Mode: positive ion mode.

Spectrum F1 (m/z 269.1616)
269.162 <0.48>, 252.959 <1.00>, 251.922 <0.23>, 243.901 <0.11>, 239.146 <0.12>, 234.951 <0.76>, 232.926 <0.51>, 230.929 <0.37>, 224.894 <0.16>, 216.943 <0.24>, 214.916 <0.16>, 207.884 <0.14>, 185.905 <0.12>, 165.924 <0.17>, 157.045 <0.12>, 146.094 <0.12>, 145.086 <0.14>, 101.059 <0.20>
Tentative composition C11H25O7+. A better scan would help confirm this. Some main peaks are unassigned, so the spectrum may be mixed. Elutes at 1.5 min.

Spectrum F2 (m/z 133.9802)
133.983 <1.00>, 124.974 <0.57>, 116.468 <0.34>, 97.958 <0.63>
Reads as inorganic or metal-containing ion. A better scan would help confirm this. Confidence 0.74. Elutes at 1.2 min.

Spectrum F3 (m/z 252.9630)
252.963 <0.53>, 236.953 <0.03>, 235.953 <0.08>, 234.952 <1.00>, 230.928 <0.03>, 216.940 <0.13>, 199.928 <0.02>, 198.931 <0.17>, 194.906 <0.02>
Reads as inorganic or metal-containing ion. Confidence 0.80. Elutes at 1.4 min.

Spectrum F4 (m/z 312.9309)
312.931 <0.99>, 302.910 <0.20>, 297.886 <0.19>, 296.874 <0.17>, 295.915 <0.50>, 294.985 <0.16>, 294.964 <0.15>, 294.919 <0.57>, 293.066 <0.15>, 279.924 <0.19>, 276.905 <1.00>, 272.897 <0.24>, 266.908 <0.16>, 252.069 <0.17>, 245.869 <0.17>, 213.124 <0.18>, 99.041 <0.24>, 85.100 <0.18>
Reads as inorganic or metal-containing ion. A better scan would help confirm this. Confidence 0.70. Elutes at 1.2 min.

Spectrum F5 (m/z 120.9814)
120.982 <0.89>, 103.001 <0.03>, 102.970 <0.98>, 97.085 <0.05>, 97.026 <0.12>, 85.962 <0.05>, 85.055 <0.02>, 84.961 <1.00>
Precursor loses H2O to 102.970, 2 H2O to 84.961. Elutes at 1.2 min.

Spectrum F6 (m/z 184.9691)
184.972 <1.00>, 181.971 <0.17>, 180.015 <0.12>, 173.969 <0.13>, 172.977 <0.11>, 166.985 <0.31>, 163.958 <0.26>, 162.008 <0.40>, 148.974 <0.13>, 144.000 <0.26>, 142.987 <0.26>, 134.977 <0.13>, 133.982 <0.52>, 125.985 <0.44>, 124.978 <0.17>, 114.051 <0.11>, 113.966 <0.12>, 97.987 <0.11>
Reads as inorganic or metal-containing ion. A better scan would help confirm this. Confidence 0.77. Elutes at 1.3 min.

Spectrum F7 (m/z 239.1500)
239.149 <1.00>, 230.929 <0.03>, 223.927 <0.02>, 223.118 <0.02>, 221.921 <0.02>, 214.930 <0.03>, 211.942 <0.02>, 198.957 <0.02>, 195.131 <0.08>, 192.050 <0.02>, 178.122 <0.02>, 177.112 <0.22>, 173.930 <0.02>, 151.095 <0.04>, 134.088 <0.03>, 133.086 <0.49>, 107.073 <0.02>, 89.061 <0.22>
[M+H]+ of C10H22O6, probably pentaethylene glycol, OCCOCCOCCOCCOCCO. Likely class: Organooxygen compounds. A better scan would help confirm this. Confidence 0.83. Elutes at 1.7 min.
Assigned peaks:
89.061 C4H9O2+ (piece *CCOCCO)
133.086 C6H13O3+ (piece *CCOCCOCCO)
151.095 C6H15O4+ (piece *OCCOCCOCCO)
177.112 C8H17O4+ (piece *CCOCCOCCOCCO)
239.149 C10H23O6+ (precursor)
Possible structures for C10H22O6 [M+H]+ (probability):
pentaethylene glycol, OCCOCCOCCOCCOCCO, p=83%
none of these, p=17%

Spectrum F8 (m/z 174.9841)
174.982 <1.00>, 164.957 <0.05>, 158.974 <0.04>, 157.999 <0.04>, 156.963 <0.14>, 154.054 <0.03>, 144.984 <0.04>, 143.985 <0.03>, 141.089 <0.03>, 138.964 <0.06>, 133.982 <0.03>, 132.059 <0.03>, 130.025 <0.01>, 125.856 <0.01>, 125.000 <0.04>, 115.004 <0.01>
Reads as inorganic or metal-containing ion. A better scan would help confirm this. Confidence 0.76. Elutes at 1.6 min.

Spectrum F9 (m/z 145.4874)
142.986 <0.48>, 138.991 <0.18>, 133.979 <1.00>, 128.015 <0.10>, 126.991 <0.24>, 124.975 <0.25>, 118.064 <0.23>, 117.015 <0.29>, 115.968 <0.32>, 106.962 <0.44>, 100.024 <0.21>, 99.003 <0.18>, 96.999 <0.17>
Reads as inorganic or metal-containing ion. Confidence 0.80. Elutes at 1.1 min.

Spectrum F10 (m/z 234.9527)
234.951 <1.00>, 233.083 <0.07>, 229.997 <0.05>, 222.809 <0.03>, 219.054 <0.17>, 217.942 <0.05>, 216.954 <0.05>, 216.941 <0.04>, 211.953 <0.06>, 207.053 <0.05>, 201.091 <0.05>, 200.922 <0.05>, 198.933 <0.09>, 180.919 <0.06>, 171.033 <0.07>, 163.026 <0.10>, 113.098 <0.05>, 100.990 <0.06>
Reads as inorganic or metal-containing ion. A better scan would help confirm this. Confidence 0.74. Elutes at 1.2 min.

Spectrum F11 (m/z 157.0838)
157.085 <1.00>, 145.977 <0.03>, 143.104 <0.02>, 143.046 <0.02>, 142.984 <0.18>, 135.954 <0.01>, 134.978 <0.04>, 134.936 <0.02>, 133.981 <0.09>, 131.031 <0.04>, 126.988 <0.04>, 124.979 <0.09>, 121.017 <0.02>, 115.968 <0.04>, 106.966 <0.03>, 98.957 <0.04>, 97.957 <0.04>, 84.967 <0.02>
Tentative composition C6H14NaO3+. A better scan would help confirm this. Elutes at 1.4 min.

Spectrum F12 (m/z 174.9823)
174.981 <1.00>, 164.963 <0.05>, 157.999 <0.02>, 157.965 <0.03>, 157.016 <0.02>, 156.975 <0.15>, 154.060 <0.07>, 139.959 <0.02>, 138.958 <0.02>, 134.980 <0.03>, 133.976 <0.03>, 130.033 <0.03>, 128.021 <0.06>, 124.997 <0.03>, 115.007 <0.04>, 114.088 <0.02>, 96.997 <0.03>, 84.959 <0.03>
Reads as inorganic or metal-containing ion. A better scan would help confirm this. Confidence 0.76. Elutes at 1.6 min.

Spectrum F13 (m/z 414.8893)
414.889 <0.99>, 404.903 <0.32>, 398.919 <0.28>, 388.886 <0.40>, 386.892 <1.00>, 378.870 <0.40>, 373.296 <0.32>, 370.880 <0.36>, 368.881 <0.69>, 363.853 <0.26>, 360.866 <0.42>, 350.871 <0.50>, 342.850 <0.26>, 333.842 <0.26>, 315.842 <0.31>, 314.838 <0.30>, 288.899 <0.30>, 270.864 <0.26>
Precursor loses CO to 386.892, 2 H2O to 378.870, CH2O2 to 368.881, CH2O2 + H2O to 350.871. Elutes at 1.6 min.

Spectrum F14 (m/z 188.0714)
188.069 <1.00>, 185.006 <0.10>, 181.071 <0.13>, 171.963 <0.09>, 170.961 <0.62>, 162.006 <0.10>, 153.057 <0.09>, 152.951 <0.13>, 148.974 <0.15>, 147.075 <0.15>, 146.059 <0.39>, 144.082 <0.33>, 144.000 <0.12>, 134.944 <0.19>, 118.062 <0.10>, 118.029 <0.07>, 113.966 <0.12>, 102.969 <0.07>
Ion formula C11H10NO2+; adduct and structure open. A better scan would help confirm this. Elutes at 1.1 min.

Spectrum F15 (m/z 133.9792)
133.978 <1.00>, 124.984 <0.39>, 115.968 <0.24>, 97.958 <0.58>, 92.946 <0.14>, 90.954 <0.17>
Reads as inorganic or metal-containing ion. A better scan would help confirm this. Confidence 0.71. Elutes at 1.1 min.

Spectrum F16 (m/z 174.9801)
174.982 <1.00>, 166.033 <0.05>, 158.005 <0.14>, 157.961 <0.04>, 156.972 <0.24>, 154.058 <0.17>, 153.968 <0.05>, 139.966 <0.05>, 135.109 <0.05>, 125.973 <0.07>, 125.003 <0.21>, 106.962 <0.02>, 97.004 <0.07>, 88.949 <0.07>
Reads as inorganic or metal-containing ion. A better scan would help confirm this. Confidence 0.61. Elutes at 1.6 min.

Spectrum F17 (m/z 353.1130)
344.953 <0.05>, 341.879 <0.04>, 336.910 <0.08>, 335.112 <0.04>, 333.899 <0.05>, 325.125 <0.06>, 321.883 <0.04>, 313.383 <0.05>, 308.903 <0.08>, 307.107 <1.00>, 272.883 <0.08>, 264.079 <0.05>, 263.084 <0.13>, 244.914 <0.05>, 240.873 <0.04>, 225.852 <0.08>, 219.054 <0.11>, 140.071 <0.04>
Ion C19H17N2O5+, likely [M+H]+ of C19H16N2O5; structure open. Confidence 0.74. Elutes at 1.3 min.
Assigned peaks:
140.071 C7H10NO2+
263.084 C16H11N2O2+ (C3H6O3 lost)
307.107 C18H15N2O3+ (CH2O2 lost)

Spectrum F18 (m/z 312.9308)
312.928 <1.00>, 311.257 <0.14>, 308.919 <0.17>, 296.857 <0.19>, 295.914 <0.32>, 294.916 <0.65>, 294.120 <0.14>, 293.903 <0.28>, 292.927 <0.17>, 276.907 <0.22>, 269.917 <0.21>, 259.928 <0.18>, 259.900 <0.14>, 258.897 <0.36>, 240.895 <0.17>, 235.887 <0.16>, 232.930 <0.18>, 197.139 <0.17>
Reads as inorganic or metal-containing ion. A better scan would help confirm this. Confidence 0.75. Elutes at 1.6 min.

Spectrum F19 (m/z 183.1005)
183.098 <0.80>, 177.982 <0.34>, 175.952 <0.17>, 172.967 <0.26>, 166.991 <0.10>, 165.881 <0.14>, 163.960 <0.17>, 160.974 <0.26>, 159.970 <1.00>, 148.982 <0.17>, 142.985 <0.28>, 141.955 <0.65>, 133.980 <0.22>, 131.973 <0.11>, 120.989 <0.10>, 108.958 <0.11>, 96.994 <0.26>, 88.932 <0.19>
Reads as inorganic or metal-containing ion. A better scan would help confirm this. Confidence 0.77. Elutes at 1.5 min.

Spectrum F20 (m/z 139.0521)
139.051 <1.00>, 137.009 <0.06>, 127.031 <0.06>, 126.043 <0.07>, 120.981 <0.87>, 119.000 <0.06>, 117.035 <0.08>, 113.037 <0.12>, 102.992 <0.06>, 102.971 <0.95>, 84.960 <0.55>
Reads as inorganic or metal-containing ion. Confidence 0.80. Elutes at 1.7 min.

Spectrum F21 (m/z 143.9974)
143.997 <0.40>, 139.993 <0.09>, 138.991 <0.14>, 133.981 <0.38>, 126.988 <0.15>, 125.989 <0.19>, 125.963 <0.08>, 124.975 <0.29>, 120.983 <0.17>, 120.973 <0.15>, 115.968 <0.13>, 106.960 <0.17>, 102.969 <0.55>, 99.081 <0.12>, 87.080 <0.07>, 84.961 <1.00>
Reads as inorganic or metal-containing ion. Confidence 0.80. Elutes at 1.4 min.

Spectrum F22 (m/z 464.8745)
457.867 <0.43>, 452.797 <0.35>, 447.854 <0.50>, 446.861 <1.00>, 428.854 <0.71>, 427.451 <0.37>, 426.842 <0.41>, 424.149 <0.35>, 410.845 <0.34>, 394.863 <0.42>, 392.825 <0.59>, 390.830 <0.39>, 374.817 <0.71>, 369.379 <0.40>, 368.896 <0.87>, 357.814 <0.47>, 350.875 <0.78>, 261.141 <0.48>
Precursor loses H2O to 446.861, 2 H2O to 428.854, 3 H2O to 410.845. Elutes at 1.2 min.

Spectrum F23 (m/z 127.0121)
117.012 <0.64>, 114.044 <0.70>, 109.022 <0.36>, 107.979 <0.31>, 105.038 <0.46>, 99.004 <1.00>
Reads as inorganic or metal-containing ion. A better scan would help confirm this. Confidence 0.72. Elutes at 1.1 min.

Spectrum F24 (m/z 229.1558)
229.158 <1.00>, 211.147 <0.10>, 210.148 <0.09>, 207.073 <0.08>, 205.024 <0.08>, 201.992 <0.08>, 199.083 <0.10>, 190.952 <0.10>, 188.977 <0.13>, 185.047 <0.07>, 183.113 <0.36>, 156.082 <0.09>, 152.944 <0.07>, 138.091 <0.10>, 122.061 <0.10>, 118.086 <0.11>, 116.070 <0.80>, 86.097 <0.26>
Ion C11H21N2O3+, likely [M+H]+ of C11H20N2O3; structure open. Likely class: Carboxylic acids and derivatives. A better scan would help confirm this. Confidence 0.91. Elutes at 1.5 min.
Assigned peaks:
86.097 C5H12N+
116.070 C5H10NO2+
118.086 C5H12NO2+
122.061 C7H8NO+
138.091 C8H12NO+ (C3H9NO2 lost)
183.113 C9H15N2O2+ (C2H6O lost)
Possible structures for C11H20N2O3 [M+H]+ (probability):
H-Ile-Pro-OH, CCC(C)C(N)C(=O)N1CCCC1C(=O)O, p=17%
Leucylproline, CC(C)CC(N)C(=O)N1CCCC1C(=O)O, p=9%
none of these, p=74%

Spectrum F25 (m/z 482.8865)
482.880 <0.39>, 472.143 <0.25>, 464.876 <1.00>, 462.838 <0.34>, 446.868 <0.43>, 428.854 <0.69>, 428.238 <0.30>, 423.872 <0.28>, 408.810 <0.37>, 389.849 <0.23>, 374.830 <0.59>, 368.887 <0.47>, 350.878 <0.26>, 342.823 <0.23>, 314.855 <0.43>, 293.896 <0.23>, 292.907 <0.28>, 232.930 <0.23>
Precursor loses H2O to 464.876, 2 H2O to 446.868, 3 H2O to 428.854. Elutes at 1.2 min.

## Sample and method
Source: Homo sapiens
MS platform: maXis
Study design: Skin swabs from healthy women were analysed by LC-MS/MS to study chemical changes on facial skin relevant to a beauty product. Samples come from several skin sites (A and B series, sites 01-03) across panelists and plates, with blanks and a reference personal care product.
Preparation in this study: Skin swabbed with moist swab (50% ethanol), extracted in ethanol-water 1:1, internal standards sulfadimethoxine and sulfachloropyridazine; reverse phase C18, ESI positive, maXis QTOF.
Extract: ethanol-water 1:1
Method: C18 reverse phase, ESI positive, maXis
Material: facial skin swab
Clinical group: healthy
Dataset: Shiseido skin samples
